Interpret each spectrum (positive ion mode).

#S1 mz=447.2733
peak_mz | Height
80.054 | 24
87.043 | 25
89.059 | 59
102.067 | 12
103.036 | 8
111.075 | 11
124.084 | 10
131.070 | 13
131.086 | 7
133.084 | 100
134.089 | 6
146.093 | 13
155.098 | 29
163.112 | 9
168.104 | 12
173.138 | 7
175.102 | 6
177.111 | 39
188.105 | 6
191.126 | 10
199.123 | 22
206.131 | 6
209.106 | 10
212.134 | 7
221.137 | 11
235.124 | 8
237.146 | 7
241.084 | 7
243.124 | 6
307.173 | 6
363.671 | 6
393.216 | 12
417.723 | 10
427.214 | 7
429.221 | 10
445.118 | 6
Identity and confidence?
Tentative composition C26H39O6+. This scan alone may not settle the call. Much of the strong signal is not assigned to this ion. It comes off at 3.5 min.

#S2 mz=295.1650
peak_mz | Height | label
93.068 | 7 | 
95.083 | 5 | 
103.087 | 5 | C4H11N2O+ loss of C11H12O3
105.967 | 5 | 
107.086 | 8 | C8H11+ loss of C7H12N2O4
121.040 | 57 | 
122.039 | 8 | 
125.034 | 5 | C5H5N2O2+ loss of C10H18O2
135.081 | 6 | 
136.123 | 6 | 
139.050 | 14 | C6H7N2O2+ loss of C9H16O2
139.107 | 7 | 
141.053 | 7 | 
141.094 | 5 | 
151.038 | 9 | C8H7O3+ loss of C7H16N2O
155.104 | 9 | 
156.100 | 5 | C8H14NO2+ loss of C7H9NO2
157.096 | 7 | C7H13N2O2+ loss of C8H10O2
159.118 | 5 | 
161.059 | 5 | C10H9O2+ loss of C5H14N2O2
171.124 | 7 | 
197.113 | 5 | 
200.073 | 6 | 
201.117 | 6 | 
214.129 | 6 | 
216.125 | 5 | 
219.137 | 9 | C14H19O2+ loss of CH4N2O2
249.143 | 7 | 
259.157 | 6 | 
277.154 | 100 | C15H21N2O3+ loss of H2O
278.155 | 22 | 
279.162 | 6 | 
279.193 | 6 | 
293.104 | 7 | 
293.138 | 9 | 
295.164 | 88 | precursor
Best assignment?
Ion C15H23N2O4+, likely [M+H]+ of C15H22N2O4; structure open. Confidence 0.78. It comes off at 3.0 min.

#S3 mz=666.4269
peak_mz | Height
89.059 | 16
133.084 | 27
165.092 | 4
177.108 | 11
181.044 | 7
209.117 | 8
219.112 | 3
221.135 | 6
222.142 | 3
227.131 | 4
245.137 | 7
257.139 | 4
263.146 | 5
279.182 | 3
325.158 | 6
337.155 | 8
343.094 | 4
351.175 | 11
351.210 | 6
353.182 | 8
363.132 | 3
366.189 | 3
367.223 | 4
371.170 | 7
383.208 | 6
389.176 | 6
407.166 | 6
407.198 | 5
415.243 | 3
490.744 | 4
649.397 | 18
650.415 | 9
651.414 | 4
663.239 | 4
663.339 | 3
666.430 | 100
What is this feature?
Losses from the precursor: NH3 to 649.397. By mass alone: 89.059 C4H9O2+. Often a marker: 89.059 (polyethylene glycol unit); isomers are possible. No formula scored well. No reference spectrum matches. It comes off at 3.0 min.

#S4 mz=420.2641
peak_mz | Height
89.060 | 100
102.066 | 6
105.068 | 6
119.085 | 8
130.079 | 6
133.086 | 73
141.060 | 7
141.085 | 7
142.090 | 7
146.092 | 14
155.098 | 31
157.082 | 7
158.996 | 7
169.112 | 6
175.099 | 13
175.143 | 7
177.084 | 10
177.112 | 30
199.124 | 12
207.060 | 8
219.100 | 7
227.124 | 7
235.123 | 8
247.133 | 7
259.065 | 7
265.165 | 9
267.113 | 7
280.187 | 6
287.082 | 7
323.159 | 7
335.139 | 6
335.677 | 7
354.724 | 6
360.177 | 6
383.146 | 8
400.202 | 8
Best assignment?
By mass alone: 133.086 C6H13O3+, 119.085 C9H11+, 102.066 C3H8N3O+, 89.060 C4H9O2+. Often a marker: 133.086 (polyethylene glycol unit), 89.060 (polyethylene glycol unit); isomers are possible. No formula scored well. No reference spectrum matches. It comes off at 3.4 min.

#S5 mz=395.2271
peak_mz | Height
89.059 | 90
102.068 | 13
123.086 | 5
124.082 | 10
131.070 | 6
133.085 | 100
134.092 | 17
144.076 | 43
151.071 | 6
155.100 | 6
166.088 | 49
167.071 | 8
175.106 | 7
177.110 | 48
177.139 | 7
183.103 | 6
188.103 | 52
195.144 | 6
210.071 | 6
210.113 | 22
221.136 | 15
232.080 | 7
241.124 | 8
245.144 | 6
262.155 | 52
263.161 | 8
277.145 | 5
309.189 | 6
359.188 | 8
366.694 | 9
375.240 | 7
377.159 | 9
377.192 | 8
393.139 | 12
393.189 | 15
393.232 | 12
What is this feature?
By mass alone: 144.076 C5H10N3O2+, 133.085 C6H13O3+, 89.059 C4H9O2+. Often a marker: 133.085 (polyethylene glycol unit), 89.059 (polyethylene glycol unit); isomers are possible. No formula scored well. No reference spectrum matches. It comes off at 3.0 min.

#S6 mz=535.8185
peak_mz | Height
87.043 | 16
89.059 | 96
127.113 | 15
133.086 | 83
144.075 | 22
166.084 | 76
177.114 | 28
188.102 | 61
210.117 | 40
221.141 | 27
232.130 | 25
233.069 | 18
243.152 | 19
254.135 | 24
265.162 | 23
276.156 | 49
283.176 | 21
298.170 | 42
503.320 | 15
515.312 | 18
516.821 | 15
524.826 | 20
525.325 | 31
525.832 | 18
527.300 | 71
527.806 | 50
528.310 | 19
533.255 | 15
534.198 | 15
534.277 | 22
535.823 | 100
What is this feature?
By mass alone: 89.059 C4H9O2+, 87.043 C4H7O2+. Often a marker: 89.059 (polyethylene glycol unit); isomers are possible. No formula scored well. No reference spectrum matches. It comes off at 3.3 min.

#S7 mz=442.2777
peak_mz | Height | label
80.055 | 18 | 
87.044 | 12 | C4H7O2+
87.078 | 6 | 
89.058 | 56 | C4H9O2+
102.068 | 21 | 
103.073 | 10 | 
111.077 | 8 | 
124.082 | 39 | 
131.070 | 8 | C6H11O3+
133.084 | 100 | C6H13O3+
134.095 | 7 | C9H12N+
145.096 | 6 | 
146.091 | 13 | 
151.074 | 13 | C9H11O2+
153.102 | 6 | 
155.097 | 41 | 
162.107 | 9 | 
165.091 | 11 | C10H13O2+
168.109 | 12 | 
177.089 | 8 | C11H13O2+
177.111 | 58 | C8H17O4+
178.115 | 8 | 
199.122 | 22 | 
221.129 | 9 | 
232.091 | 7 | 
233.148 | 12 | 
247.132 | 8 | 
267.178 | 6 | C12H27O6+ loss of C11H13NO
291.152 | 6 | 
314.358 | 7 | 
364.172 | 7 | 
393.295 | 8 | 
409.250 | 8 | 
413.868 | 6 | 
415.265 | 8 | C22H39O7+ loss of HCN
440.265 | 7 | 
Best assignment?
Tentative composition C23H40NO7+. This scan alone may not settle the call. Confidence 0.82. It comes off at 3.4 min.

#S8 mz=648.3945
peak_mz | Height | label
80.053 | 9 | 
87.044 | 14 | C4H7O2+
89.059 | 38 | C4H9O2+
102.067 | 11 | 
113.064 | 7 | 
131.069 | 16 | C6H11O3+
133.085 | 83 | C6H13O3+
134.088 | 8 | 
135.077 | 7 | 
146.091 | 11 | 
155.099 | 57 | 
175.098 | 6 | 
177.112 | 100 | C8H17O4+
199.124 | 43 | 
221.138 | 73 | C10H21O5+
222.139 | 8 | 
226.096 | 7 | 
232.131 | 8 | C14H18NO2+
235.134 | 7 | 
237.082 | 7 | 
243.150 | 33 | 
265.163 | 35 | C12H25O6+
309.189 | 9 | C14H29O7+
311.204 | 8 | C14H31O7+
335.188 | 8 | 
337.192 | 9 | C26H25+
351.210 | 9 | C27H27+
499.199 | 9 | 
517.708 | 7 | 
628.371 | 7 | 
637.375 | 14 | 
645.359 | 12 | 
645.897 | 19 | 
646.289 | 13 | 
646.374 | 23 | 
646.884 | 9 | 
Annotation?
Tentative composition C32H58NO12+. This scan alone may not settle the call. Confidence 0.75. It comes off at 3.5 min.

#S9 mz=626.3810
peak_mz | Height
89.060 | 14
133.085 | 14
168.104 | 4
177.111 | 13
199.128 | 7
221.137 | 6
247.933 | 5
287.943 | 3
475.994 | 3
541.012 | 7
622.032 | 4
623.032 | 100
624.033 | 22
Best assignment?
By mass alone: 133.085 C6H13O3+, 89.060 C4H9O2+. No formula scored well. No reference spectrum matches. It comes off at 3.5 min.

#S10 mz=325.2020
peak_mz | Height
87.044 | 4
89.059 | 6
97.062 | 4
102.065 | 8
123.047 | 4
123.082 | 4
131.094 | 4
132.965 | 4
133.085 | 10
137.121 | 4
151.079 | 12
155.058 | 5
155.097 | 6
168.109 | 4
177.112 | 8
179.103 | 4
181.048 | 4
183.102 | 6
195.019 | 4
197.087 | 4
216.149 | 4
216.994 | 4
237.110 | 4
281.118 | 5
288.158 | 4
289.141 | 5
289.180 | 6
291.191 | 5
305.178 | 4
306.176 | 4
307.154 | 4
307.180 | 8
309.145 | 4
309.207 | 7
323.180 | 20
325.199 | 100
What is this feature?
Tentative composition C18H29O5+. This scan alone may not settle the call. It comes off at 3.0 min.

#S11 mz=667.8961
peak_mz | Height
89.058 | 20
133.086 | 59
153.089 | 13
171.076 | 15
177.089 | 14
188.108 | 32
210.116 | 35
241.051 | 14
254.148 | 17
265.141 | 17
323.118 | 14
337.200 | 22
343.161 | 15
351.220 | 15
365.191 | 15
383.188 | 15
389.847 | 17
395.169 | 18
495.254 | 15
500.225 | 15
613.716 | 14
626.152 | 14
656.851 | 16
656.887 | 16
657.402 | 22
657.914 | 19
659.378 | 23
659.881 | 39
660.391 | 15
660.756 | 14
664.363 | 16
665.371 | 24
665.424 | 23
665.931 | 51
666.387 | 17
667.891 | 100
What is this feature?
By mass alone: 171.076 C7H11N2O3+, 133.086 C6H13O3+. Often a marker: 133.086 (polyethylene glycol unit); isomers are possible. No formula scored well. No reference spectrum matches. It comes off at 3.5 min.

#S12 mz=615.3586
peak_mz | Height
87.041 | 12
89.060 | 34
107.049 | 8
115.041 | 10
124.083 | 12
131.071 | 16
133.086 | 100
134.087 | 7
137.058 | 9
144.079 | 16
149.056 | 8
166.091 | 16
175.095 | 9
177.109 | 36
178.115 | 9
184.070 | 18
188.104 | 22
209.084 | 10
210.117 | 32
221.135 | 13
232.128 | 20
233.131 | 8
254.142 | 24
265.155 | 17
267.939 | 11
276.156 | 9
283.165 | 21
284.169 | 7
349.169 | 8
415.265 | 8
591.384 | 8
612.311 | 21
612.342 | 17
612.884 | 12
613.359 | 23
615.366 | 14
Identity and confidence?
By mass alone: 144.079 C10H10N+, 133.086 C6H13O3+, 107.049 C7H7O+. Often a marker: 133.086 (polyethylene glycol unit); isomers are possible. No formula scored well. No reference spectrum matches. It comes off at 3.4 min.

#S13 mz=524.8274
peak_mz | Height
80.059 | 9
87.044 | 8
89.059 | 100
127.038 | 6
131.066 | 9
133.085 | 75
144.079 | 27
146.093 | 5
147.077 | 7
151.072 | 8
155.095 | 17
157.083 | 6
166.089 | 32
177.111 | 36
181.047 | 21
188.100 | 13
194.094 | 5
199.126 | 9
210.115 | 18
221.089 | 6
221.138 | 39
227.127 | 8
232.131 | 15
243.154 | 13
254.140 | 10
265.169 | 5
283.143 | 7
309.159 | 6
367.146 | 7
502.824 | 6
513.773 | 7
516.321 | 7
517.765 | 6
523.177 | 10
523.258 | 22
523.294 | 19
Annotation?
By mass alone: 89.059 C4H9O2+, 87.044 C4H7O2+. Often a marker: 89.059 (polyethylene glycol unit); isomers are possible. No formula scored well. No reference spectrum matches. It comes off at 3.3 min.

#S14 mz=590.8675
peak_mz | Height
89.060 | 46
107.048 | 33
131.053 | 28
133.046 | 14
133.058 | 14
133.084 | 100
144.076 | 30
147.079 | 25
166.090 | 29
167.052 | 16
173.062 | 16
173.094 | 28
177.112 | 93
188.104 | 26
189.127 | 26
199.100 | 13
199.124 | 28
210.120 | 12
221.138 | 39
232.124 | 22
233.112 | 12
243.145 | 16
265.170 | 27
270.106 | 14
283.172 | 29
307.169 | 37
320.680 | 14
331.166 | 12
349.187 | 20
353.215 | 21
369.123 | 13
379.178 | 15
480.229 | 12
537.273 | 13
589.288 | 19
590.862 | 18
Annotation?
By mass alone: 144.076 C5H10N3O2+, 107.048 C7H7O+, 89.060 C4H9O2+. Often a marker: 89.060 (polyethylene glycol unit); isomers are possible. No formula scored well. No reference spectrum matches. It comes off at 3.4 min.

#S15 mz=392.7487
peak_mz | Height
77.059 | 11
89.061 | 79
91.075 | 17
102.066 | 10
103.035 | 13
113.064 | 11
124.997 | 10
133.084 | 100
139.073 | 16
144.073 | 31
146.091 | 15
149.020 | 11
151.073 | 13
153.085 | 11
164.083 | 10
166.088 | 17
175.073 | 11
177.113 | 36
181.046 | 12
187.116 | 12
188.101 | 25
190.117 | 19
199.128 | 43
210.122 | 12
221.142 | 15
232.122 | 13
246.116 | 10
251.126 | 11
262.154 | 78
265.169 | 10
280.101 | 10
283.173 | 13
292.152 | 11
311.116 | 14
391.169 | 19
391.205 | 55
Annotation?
By mass alone: 146.091 C5H12N3O2+, 91.075 C4H11O2+, 77.059 C3H9O2+. No formula scored well. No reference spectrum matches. It comes off at 3.0 min.

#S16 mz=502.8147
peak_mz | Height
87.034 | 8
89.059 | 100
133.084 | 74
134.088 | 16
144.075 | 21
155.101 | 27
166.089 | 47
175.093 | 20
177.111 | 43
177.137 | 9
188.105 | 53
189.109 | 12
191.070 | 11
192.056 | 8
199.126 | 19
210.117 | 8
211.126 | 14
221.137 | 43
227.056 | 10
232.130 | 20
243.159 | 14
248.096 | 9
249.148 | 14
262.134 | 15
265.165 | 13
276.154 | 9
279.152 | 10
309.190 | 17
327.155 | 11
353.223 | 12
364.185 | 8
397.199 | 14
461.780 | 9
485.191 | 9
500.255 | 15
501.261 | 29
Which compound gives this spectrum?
By mass alone: 144.075 C5H10N3O2+, 89.059 C4H9O2+. Often a marker: 89.059 (polyethylene glycol unit); isomers are possible. No formula scored well. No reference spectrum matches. It comes off at 3.3 min.
